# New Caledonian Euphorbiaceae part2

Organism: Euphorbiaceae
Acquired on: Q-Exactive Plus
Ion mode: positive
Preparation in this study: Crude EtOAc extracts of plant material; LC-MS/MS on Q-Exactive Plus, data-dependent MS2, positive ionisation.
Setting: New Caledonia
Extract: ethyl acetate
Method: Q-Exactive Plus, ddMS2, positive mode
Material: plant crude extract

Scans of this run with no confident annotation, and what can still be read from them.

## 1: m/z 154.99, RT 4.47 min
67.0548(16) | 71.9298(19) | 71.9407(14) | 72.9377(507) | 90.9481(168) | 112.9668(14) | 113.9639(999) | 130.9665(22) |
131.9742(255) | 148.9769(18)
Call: Reads as inorganic or metal-containing ion.

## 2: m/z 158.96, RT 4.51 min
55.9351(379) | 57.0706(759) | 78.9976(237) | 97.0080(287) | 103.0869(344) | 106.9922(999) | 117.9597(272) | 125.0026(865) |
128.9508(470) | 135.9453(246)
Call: Likely calcium adduct ion: CaC4H2NO2Na+.

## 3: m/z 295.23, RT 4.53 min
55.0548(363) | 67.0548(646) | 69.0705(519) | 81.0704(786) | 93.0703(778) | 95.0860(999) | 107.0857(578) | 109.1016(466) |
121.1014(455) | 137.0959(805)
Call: By mass alone: 95.0860 C7H11+, 93.0703 C7H9+, 81.0704 C6H9+, 69.0705 C5H9+, 67.0548 C5H7+, 55.0548 C4H7+.

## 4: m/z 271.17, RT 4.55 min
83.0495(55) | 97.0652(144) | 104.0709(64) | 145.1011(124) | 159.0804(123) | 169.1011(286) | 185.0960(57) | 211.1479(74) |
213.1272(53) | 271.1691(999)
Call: By mass alone: 169.1011 C13H13+, 159.0804 C11H11O+, 145.1011 C11H13+, 97.0652 C6H9O+, 83.0495 C5H7O+.

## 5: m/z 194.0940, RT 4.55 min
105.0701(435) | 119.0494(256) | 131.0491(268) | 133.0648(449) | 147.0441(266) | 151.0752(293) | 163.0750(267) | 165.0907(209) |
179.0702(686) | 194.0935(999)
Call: Likely calcium adduct ion: CaC5H18N2O3+.

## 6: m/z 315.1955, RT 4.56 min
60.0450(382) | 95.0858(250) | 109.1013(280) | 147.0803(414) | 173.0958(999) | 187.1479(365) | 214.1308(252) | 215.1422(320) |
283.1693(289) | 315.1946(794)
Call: By mass alone: 147.0803 C10H11O+, 109.1013 C8H13+, 95.0858 C7H11+.

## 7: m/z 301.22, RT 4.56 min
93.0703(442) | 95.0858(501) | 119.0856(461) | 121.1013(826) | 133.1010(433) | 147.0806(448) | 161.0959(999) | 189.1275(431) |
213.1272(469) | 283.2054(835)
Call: By mass alone: 95.0858 C7H11+, 93.0703 C7H9+.

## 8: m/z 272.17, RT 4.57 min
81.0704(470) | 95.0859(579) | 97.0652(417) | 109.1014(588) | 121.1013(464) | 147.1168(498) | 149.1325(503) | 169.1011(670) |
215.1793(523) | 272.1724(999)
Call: By mass alone: 109.1014 C8H13+, 97.0652 C6H9O+, 95.0859 C7H11+, 81.0704 C6H9+.

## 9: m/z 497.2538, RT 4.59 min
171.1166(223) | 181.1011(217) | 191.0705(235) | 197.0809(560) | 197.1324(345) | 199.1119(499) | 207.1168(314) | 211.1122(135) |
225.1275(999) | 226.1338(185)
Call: By mass alone: 171.1166 C13H15+.

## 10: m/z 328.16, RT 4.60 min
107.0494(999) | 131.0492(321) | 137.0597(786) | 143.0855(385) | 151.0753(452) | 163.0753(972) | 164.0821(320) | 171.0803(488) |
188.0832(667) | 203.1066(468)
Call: By mass alone: 107.0494 C7H7O+.

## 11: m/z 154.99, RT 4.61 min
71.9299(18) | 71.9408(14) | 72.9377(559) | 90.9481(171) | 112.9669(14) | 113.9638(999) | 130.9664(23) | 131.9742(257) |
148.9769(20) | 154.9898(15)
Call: Reads as inorganic or metal-containing ion.

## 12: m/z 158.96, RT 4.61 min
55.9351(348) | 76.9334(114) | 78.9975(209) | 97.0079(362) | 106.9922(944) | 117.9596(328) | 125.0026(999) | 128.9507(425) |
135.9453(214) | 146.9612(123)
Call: Likely calcium adduct ion: CaC4H2NO2Na+.

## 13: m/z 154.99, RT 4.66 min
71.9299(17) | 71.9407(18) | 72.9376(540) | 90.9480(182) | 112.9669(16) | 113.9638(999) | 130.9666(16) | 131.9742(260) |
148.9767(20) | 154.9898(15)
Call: Reads as inorganic or metal-containing ion.

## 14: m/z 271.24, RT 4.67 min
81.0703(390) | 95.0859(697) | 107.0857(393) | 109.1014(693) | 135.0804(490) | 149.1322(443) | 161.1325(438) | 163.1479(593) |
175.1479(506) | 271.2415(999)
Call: By mass alone: 149.1322 C11H17+, 109.1014 C8H13+, 107.0857 C8H11+, 95.0859 C7H11+, 81.0703 C6H9+.

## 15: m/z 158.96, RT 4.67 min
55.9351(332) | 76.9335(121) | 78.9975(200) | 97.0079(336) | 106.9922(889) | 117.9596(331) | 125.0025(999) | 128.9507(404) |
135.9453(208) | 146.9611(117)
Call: Likely calcium adduct ion: CaC4H2NO2Na+.

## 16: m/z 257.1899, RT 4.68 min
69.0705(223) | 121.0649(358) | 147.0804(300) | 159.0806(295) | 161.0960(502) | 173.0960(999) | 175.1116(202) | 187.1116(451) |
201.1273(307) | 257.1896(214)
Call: By mass alone: 173.0960 C12H13O+, 161.0960 C11H13O+, 147.0804 C10H11O+, 121.0649 C8H9O+.

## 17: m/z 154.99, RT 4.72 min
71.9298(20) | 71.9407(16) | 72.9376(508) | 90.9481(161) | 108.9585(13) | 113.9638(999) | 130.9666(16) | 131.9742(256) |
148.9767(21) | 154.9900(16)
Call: Reads as inorganic or metal-containing ion.

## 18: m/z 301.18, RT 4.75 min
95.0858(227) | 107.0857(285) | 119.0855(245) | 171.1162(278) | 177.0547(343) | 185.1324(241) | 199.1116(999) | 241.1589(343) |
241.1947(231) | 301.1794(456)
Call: By mass alone: 119.0855 C9H11+, 107.0857 C8H11+, 95.0858 C7H11+.

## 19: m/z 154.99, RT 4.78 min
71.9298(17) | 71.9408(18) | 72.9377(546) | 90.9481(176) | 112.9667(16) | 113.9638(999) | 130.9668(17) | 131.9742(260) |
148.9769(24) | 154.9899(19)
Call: Reads as inorganic or metal-containing ion.

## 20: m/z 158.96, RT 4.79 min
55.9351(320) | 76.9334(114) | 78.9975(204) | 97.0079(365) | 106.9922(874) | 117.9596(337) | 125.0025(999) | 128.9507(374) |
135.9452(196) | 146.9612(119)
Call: Likely calcium adduct ion: CaC4H2NO2Na+.

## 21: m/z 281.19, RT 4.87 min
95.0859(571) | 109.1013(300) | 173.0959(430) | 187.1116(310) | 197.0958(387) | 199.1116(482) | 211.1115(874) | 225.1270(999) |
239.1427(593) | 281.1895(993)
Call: By mass alone: 173.0959 C12H13O+, 109.1013 C8H13+, 95.0859 C7H11+.

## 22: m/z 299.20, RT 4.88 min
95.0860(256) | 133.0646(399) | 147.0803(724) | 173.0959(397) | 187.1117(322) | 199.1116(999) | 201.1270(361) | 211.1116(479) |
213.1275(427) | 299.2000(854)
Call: By mass alone: 173.0959 C12H13O+, 147.0803 C10H11O+, 133.0646 C9H9O+, 95.0860 C7H11+.

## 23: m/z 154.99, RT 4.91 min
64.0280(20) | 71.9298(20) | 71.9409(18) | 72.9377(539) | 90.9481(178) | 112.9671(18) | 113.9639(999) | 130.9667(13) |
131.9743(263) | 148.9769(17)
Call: Reads as inorganic or metal-containing ion.

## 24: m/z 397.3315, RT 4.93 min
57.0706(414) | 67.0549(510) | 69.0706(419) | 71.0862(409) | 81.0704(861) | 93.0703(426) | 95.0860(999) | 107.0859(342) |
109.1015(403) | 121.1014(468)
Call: By mass alone: 121.1014 C9H13+, 109.1015 C8H13+, 107.0859 C8H11+, 95.0860 C7H11+, 93.0703 C7H9+, 81.0704 C6H9+.

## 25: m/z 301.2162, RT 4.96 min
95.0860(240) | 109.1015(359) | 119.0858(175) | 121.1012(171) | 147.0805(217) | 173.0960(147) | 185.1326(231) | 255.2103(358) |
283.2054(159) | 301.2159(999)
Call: By mass alone: 173.0960 C12H13O+, 121.1012 C9H13+, 119.0858 C9H11+, 109.1015 C8H13+, 95.0860 C7H11+.

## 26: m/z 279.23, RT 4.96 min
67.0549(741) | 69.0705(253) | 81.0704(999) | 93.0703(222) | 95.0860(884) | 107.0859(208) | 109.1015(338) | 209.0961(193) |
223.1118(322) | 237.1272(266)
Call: No annotation.

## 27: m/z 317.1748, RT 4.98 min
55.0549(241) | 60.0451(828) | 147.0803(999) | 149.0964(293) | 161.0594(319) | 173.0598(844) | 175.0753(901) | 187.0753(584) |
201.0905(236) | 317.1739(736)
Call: By mass alone: 149.0964 C10H13O+, 147.0803 C10H11O+.

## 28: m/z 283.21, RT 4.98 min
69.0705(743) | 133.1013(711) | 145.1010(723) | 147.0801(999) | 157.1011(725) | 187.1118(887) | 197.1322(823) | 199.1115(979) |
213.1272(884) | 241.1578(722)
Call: Not annotated.

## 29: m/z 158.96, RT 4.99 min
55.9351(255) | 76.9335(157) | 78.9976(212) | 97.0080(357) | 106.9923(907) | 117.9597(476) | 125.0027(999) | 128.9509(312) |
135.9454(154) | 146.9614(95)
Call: Likely calcium adduct ion: CaC4H2NO2Na+.

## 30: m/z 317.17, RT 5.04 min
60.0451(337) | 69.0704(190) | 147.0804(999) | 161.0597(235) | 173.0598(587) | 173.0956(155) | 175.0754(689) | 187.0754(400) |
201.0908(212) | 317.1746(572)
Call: Likely calcium adduct ion: CaC14H31NO2S+.

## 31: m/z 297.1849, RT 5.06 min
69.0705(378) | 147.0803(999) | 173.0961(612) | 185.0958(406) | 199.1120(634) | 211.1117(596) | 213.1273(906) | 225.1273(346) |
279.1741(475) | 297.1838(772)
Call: By mass alone: 147.0803 C10H11O+.

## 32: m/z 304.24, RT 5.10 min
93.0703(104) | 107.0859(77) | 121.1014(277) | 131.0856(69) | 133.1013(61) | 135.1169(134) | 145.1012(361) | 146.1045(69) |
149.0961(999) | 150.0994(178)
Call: By mass alone: 149.0961 C10H13O+, 145.1012 C11H13+, 135.1169 C10H15+, 133.1013 C10H13+, 131.0856 C10H11+, 121.1014 C9H13+, 107.0859 C8H11+, 93.0703 C7H9+.

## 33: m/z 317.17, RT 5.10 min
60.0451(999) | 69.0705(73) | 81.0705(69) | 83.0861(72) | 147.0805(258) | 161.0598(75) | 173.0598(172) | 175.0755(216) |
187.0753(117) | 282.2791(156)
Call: Likely calcium adduct ion: CaC14H31NO2S+.

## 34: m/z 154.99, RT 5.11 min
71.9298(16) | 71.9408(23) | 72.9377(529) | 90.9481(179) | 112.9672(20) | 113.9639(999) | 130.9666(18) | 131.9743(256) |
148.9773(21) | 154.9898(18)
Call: Reads as inorganic or metal-containing ion.
